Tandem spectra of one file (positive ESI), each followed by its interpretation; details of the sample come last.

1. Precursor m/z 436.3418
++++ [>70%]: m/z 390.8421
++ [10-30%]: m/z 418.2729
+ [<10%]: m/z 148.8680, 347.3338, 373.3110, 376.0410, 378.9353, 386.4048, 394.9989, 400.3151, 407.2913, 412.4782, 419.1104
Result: Tentative composition C26H46NO4+. Much of the strong signal is not assigned to this ion. Observed at 46.9 min. CE 35.

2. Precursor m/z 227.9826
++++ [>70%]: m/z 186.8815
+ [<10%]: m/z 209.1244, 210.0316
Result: Reads as inorganic or metal-containing ion. Confidence 0.65. Observed at 54.9 min. CE 35.

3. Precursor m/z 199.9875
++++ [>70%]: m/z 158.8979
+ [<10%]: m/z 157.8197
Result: Reads as inorganic or metal-containing ion. Confidence 0.65. Observed at 50.0 min. CE 35.

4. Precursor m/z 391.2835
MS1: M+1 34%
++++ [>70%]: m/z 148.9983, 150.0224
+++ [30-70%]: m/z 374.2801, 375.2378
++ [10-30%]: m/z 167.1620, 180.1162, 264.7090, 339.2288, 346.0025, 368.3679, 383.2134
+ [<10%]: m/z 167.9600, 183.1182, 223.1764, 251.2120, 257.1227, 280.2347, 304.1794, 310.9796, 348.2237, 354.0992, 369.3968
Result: Formula candidates: C19H40ClN4O2+, score 0.74. If right, neutral C19H39ClN4O2, [M+H]+. Observed at 55.6 min. CE 35.

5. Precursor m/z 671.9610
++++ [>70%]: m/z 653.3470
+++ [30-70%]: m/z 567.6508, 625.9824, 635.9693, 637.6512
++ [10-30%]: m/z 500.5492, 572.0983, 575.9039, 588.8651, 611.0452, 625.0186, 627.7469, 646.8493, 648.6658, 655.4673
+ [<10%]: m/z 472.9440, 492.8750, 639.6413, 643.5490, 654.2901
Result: Reads as inorganic or metal-containing ion. Confidence 0.65. Observed at 52.7 min. CE 35.

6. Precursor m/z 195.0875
++++ [>70%]: m/z 138.0303 [C5H4N3O2+ (C3H7N lost)]
++ [10-30%]: m/z 151.0876, 153.9144, 177.0752
+ [<10%]: m/z 88.9697, 107.0343, 110.1106, 133.0741, 135.0477, 149.1483, 152.9492, 163.0661, 167.0981
Result: Tentative composition C8H11N4O2+. Confidence 0.68. Observed at 55.0 min. CE 35.

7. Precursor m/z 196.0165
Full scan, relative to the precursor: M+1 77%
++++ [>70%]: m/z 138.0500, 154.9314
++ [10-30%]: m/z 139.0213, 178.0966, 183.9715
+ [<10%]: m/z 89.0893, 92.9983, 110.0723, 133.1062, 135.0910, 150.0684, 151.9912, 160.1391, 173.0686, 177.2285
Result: Reads as inorganic or metal-containing ion. This scan alone may not settle the call. Confidence 0.78. Observed at 49.2 min. CE 35.

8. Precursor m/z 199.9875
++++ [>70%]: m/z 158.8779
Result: Reads as inorganic or metal-containing ion. Confidence 0.65. The spectrum may be mixed. Observed at 56.8 min. CE 35.

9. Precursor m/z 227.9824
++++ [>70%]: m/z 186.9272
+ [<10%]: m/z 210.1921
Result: Reads as inorganic or metal-containing ion. Confidence 0.65. Observed at 46.1 min. CE 35.

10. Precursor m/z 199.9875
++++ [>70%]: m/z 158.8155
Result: Reads as inorganic or metal-containing ion. Confidence 0.65. Observed at 50.5 min. CE 35.

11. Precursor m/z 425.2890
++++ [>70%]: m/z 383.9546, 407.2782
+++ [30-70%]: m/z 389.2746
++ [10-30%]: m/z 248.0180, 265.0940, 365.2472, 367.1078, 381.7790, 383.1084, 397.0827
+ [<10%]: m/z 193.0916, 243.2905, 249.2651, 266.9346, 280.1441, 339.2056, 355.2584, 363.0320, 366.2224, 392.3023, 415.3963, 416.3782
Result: Tentative composition C24H41O6+. Much of the strong signal is not assigned to this ion. Observed at 48.0 min. CE 35.

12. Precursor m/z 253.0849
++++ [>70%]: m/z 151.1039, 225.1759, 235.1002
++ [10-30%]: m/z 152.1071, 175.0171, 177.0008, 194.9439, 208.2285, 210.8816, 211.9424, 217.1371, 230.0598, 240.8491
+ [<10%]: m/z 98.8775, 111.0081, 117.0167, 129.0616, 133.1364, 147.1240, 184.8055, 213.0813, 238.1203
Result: By mass alone: 111.0081 C5H3O3+. Observed at 46.5 min. CE 35.

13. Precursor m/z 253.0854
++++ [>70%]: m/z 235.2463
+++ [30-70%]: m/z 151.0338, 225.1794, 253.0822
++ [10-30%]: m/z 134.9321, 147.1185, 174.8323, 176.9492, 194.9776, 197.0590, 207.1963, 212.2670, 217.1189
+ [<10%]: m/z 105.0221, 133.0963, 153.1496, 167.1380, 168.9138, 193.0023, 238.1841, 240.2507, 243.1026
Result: No annotation. Observed at 53.8 min. CE 35.

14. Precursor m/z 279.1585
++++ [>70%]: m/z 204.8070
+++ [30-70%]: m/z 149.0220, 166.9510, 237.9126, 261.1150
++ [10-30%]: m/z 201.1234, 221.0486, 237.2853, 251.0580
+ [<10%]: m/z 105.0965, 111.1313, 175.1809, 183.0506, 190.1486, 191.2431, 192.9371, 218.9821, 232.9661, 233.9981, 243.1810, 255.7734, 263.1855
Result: Tentative composition C16H23O4+. The call may need more than this one scan. Much of the strong signal is not assigned to this ion. Observed at 45.9 min. CE 35.

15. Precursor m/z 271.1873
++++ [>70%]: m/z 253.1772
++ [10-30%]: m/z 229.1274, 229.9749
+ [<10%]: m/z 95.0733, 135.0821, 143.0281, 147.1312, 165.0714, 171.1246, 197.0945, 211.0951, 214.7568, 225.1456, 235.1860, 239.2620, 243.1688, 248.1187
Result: Neutral losses: H2O to 253.1772. Observed at 50.4 min. CE 35.

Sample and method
MS platform: LTQ-FT (Thermo Fisher Scientific)
Run details: blank injection
Data set: LC-MS analysis of parsley
